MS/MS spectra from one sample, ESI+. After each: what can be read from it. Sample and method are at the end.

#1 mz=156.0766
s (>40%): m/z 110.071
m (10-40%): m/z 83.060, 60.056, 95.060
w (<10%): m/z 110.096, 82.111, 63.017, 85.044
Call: Tentatively histidine, NC(Cc1c[nH]cn1)C(=O)O (C6H9N3O2, [M+H]+). Estimated probability 0.60. It comes off at 1135 s. CE 50.
Ranked candidates for C6H9N3O2 [M+H]+: histidine, NC(Cc1c[nH]cn1)C(=O)O: 0.60; something else: 0.40
Peaks: m/z 110.071 C5H8N3+; m/z 95.060 C5H7N2+; m/z 83.060 C4H7N2+

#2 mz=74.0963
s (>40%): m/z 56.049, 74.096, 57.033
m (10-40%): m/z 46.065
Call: Likely formula C4H11N ([M+H]+, ion C4H12N+). The spectrum may be mixed. It comes off at 1134 s. CE 50.

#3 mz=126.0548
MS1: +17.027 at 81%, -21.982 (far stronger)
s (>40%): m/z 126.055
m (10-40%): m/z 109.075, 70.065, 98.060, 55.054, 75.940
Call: The ion is C6H8NO2+. Estimated probability 0.98. It comes off at 1136 s. CE 50.
Ranked candidates for C6H7NO2 [M+H]+: 1-methyl-3-azabicyclo[3.1.0]hexane-2,4-dione, CC12CC1C(=O)NC2=O: 0.08; 4-cyclopropyl-3H-1,3-oxazol-2-one, O=c1[nH]c(C2CC2)co1: 0.05; something else: 0.87
Peaks: m/z 126.055 C6H8NO2+ (precursor); m/z 98.060 C5H8NO+; m/z 70.065 C4H8N+; m/z 55.054 C4H7+

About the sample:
Sample origin: Escherichia coli
Acquired on: Thermo Orbitrap Exploris 240
Material: culture supernatant
Dose: 4x MIC
Strain: clinical isolate
Time: 0 h
Title: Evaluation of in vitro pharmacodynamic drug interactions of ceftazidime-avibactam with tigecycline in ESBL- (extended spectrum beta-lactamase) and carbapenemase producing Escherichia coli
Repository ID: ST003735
